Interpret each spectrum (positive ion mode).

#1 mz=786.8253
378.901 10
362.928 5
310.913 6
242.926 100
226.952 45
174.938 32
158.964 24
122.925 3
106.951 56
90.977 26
Probably not a sample metabolite as such: salt cluster ion, C11H7O18F6Na9K+. Estimated probability 0.91. Retention time: 52 s.

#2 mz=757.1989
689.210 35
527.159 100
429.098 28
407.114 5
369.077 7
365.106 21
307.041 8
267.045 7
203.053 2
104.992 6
Candidate ion formulas, none certain: C27H42N4O17PS+, score 0.09. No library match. Retention time: 55 s.

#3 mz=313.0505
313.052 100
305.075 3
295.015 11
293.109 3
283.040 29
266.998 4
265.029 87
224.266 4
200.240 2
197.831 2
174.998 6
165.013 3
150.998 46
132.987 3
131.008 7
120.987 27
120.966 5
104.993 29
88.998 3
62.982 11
Neutral losses: CH2O to 283.040, C6H10O5 to 150.998. No formula scored well. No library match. Retention time: 62 s.

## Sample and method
Sample origin: Stanieria cyanosphaera SAG 33.87
Acquired on: Q Exactive HF
Sample metadata: extract: 80% methanol; material: cell pellet; setting: shaking flask culture
Title: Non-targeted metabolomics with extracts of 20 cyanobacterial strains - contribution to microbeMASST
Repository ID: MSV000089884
